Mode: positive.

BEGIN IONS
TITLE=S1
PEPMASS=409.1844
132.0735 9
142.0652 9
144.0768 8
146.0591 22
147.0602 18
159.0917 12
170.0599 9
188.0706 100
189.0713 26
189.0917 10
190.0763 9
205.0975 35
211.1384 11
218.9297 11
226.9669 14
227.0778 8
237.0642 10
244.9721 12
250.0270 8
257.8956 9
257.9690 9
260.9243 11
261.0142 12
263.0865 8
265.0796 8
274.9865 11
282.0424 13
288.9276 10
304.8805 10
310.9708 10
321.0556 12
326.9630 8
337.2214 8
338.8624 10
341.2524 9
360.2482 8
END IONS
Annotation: Fragments with one fitting formula: 159.0917 C10H11N2+, 144.0768 C5H10N3O2+, 142.0652 C10H8N+. Observed at 2.2 min.

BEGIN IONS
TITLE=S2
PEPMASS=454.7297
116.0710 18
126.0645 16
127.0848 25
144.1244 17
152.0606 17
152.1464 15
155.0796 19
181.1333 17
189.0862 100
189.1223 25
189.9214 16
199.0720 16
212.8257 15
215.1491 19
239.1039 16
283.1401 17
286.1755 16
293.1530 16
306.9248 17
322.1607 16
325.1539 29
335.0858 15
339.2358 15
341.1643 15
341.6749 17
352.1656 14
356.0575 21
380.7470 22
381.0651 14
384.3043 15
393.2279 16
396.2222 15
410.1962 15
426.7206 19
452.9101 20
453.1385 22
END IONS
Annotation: Fragments with one fitting formula: 144.1244 C5H14N5+, 116.0710 C5H10NO2+. Observed at 3.0 min.

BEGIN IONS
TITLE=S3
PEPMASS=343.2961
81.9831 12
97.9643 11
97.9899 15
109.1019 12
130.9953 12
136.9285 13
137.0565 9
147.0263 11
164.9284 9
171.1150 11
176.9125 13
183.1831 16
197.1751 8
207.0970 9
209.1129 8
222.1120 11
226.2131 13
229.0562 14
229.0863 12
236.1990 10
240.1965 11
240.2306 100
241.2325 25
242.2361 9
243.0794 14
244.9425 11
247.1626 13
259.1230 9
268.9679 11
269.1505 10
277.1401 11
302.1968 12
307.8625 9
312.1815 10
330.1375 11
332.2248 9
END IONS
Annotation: Tentative composition C19H39N2O3+. Some main peaks are unassigned, so the spectrum may be mixed. Observed at 5.4 min.

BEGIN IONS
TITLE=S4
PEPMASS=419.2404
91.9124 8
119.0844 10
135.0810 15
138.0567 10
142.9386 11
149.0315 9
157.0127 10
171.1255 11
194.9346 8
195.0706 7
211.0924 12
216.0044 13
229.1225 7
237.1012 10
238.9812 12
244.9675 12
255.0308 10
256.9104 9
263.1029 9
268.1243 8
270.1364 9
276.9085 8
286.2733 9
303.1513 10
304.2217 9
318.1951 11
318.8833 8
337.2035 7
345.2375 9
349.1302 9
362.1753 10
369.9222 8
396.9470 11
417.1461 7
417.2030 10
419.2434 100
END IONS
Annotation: Tentative composition C22H36NaO6+. Observed at 5.9 min.

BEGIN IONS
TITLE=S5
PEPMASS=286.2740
59.9103 4
73.9313 5
75.0104 5
77.0417 7
82.9814 4
85.0645 4 C5H9O+
88.0768 6 C4H10NO+ loss of C13H26O
100.0741 21
102.0893 5
106.0893 4
107.0921 5
116.0047 4
118.0858 4 C5H12NO2+ loss of C12H24
121.0643 5
121.1015 5 C9H13+ loss of C8H23NO2
131.0114 5
149.1018 5
161.0660 5
168.9764 4
172.0810 4
174.9797 5
182.0520 5
191.8549 4
191.9265 4
222.1089 4
224.7801 4
226.2587 7
228.1244 4
228.9718 4
240.2287 7
244.1062 5
268.2631 100 C17H34NO+ loss of H2O
269.2671 23
269.3041 7
270.2774 9
286.2729 15 precursor
END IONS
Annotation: C17H36NO2+; most likely C17H35NO2 as [M+H]+. No structure assigned. (p = 0.79). Observed at 6.1 min.

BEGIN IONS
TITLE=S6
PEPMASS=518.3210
81.0354 14
86.0938 11
95.0881 11
104.0712 10 C4H10NO2+
104.1073 21 C5H14NO+
125.0005 12
146.9824 58 C2H5NaO4P+
148.9828 10
150.1449 12
160.9601 12
175.1296 13
184.0728 100
196.8066 11
223.0934 13
226.1172 11
234.0469 12
258.1063 18
272.2933 11
286.9745 11
291.1935 18
293.2073 10
297.1313 11
305.1964 12
309.2834 11
313.0529 10
313.2763 30 C22H35N+•
313.3449 10
314.2790 18
316.2899 11
319.2238 11
335.2494 11
389.2613 10
430.2179 12
449.2033 11
459.2421 25
460.2504 13
END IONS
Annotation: Tentative composition C24H50NNaO7P+. (p = 0.82). Observed at 6.7 min.

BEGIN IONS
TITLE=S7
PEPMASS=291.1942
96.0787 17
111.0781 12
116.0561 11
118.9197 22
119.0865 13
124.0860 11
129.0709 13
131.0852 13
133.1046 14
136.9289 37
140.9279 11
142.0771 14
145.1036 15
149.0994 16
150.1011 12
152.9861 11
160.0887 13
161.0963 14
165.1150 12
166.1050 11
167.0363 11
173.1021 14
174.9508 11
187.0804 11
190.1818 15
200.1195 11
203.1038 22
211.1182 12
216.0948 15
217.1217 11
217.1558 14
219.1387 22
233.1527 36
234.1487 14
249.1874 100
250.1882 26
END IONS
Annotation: The ion is C18H27O3+. A better scan would help confirm this. Some main peaks are unassigned, so the spectrum may be mixed. Observed at 6.7 min.

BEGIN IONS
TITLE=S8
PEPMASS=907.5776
104.1068 6 C5H14NO+
105.1080 7
123.0871 5
142.0321 6
154.0279 5
184.0720 6
199.0552 4
295.1645 5 C15H23N2O4+
313.2735 26 C19H37O3+
314.2798 6
315.2833 5
371.2076 5
379.2823 5 C18H39N2O6+
394.2505 6 C22H37NO3P+
396.2855 4
414.3613 5
433.2332 5
436.2811 36 C21H43NO6P+
437.1991 6
437.2940 12
454.2929 100 C21H45NO7P+
455.2979 28
456.2950 9
475.2229 5
478.2741 4
496.3423 13
497.3348 11
498.3427 7
509.2828 5 C19H46N2O11P+
518.3143 8
519.3176 8 C26H47O10+
537.3555 5 C27H54O8P+
542.2787 4
608.1721 5
623.2304 5
870.3585 5
END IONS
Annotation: Tentative composition C42H89N2O14P2+. (p = 0.85). Observed at 6.7 min.

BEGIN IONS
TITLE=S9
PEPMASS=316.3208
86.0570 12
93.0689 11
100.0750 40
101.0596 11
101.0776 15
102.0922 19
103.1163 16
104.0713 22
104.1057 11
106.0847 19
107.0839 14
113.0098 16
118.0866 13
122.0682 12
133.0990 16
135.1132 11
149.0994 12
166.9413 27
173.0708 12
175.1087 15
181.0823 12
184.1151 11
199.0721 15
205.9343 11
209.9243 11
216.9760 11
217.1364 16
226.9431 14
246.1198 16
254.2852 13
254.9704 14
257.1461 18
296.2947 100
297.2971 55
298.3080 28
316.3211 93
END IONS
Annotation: The ion is C19H42NO2+. Some main peaks are unassigned, so the spectrum may be mixed. Observed at 6.8 min.

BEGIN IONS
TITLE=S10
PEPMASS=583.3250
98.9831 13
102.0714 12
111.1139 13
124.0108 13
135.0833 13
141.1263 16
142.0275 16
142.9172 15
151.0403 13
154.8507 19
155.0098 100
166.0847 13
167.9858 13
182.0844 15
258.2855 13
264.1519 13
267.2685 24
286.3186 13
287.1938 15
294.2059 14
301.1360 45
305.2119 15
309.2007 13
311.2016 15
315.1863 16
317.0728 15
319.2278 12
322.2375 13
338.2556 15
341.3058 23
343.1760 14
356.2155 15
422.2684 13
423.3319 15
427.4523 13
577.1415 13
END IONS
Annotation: Tentative composition C27H52O11P+. Another ion of the same compound would help confirm this. Observed at 7.3 min.

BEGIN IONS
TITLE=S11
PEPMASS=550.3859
80.0954 11
86.0954 8
104.1056 40
113.0587 7
121.0647 7 C8H9O+
124.9990 9
139.0749 7 C8H11O2+
141.0628 7
142.9484 8
166.0619 8
174.0795 7
184.0744 100 C5H15NO4P+
185.0798 12
187.1462 8
192.9473 9
212.1049 8 C7H19NO4P+
245.1080 8
251.1196 7
256.9523 7
278.1410 6
279.1597 7 C16H23O4+
291.1797 6
306.3027 7
319.2199 8
323.2597 10 C20H35O3+
325.2296 7
333.1828 7 C16H30O5P+
337.2699 10
367.3253 8
380.3216 9
383.1062 7
426.3360 7 C21H49NO5P+ loss of C7H8O2
461.2281 7
463.2068 7
514.2894 7
532.3737 7
END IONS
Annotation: Likely the lipid LPC 20:1 (C28H56NO7P, [M+H]+). (p = 0.75). Observed at 7.6 min.

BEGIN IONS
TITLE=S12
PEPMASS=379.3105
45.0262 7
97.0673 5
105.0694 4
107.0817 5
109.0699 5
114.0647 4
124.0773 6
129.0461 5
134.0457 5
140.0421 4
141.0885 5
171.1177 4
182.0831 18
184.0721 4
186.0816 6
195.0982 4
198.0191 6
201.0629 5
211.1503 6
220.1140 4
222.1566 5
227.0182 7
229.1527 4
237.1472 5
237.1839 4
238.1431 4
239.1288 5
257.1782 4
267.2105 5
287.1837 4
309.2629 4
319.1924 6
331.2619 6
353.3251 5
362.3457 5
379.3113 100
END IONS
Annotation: Fragments with one fitting formula: 171.1177 C13H15+, 107.0817 C3H11N2O2+, 105.0694 C8H9+. Observed at 8.0 min.

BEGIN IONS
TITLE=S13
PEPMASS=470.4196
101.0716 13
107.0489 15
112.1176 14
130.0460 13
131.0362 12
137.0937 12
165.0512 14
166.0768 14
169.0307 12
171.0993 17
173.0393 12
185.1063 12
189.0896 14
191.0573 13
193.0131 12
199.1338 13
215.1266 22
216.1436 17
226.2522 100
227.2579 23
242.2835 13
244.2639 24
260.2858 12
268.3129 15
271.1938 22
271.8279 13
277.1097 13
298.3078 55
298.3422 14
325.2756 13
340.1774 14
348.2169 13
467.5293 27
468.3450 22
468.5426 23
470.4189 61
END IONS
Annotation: Tentative composition C28H56NO4+. Observed at 8.1 min.

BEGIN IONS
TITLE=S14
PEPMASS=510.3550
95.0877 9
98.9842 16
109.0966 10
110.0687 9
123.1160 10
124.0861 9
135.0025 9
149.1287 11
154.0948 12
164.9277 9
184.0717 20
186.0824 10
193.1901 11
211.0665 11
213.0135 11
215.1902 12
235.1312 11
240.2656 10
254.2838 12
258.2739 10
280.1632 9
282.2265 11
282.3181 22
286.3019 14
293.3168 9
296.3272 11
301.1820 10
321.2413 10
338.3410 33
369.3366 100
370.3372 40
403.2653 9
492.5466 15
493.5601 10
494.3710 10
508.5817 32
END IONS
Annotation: The ion is C25H53NO7P+. Observed at 8.2 min.

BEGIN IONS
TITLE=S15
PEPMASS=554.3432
88.0390 14 C3H6NO2+
96.0983 13
98.9837 16 H4O4P+
104.1073 22 C5H14NO+
109.1062 16
116.0541 10
139.1474 13 C10H19+
155.0093 11
157.1473 10
184.0752 14 C12H10NO+
185.0714 10
213.0900 9 C7H18O5P+
217.1044 10
242.1570 10
246.1295 11
258.1323 9
270.2729 15
289.1815 15 C18H25O3+
290.1423 10
293.3032 11
302.2039 9
313.3138 10
319.2280 11
319.2848 11 C18H39O4+
330.2678 11
336.3472 10
343.8504 10
352.2536 10
359.2196 13 C15H36O7P+ loss of C11H17NO2
369.3372 100 C23H45O3+ loss of C3H8NO6P
370.3349 29
377.2415 10
380.8252 10
389.2502 9
405.2916 10
465.1719 10
END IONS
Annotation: A weak lead: LPS 20:0, C26H52NO9P, [M+H]+. A better scan would help confirm this. (p = 0.59). Observed at 8.2 min.

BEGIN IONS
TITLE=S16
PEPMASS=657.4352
107.0499 11 C7H7O+
133.0900 4
149.0603 7 C9H9O2+
150.0645 7
161.0780 5
163.1120 17 C11H15O+
207.9219 4
219.1757 16 C15H23O+
220.1747 6
237.1067 5
259.1717 12
267.1224 98 C14H19O5+
268.1261 17
281.2623 5
323.1867 100 C18H27O5+
324.1890 19
351.2430 4
361.2698 4
371.2197 4
375.2873 5
377.2702 5 C23H37O4+
379.2449 11
415.1756 27 C23H27O7+
416.1811 11
433.1862 19 C23H29O8+
434.1906 8
461.7570 3
471.2356 30
472.2415 10
489.2470 10 C27H37O8+ loss of C12H24
490.2460 5
527.3018 41 C31H43O7+ loss of C8H18O
528.2980 9
529.3162 8 C31H45O7+ loss of C8H16O
545.3148 3
583.3657 3
END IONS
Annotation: Tentatively CC(C)(C)c1cc(CCC(=O)OCC(CO)(CO)COC(=O)CCc2cc(C(C)(C)C)c(O)c(C(C)(C)C)c2)cc(C(C)(C)C)c1O (C39H60O8, [M+H]+). (p = 0.63). Observed at 8.6 min.
Possible structures for C39H60O8 [M+H]+ (probability): CC(C)(C)c1cc(CCC(=O)OCC(CO)(CO)COC(=O)CCc2cc(C(C)(C)C)c(O)c(C(C)(C)C)c2)cc(C(C)(C)C)c1O 0.63; CC(C)(C)c1cc(CCC(=O)OCC(C)(COC(=O)CCc2cc(C(C)(C)C)c(O)c(C(C)(C)C)c2)C(O)O)cc(C(C)(C)C)c1O 0.07; not listed 0.30

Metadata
Study organism: Homo sapiens
MS platform: maXis
Material: fermented food
Study: CF Sputum vs. Food
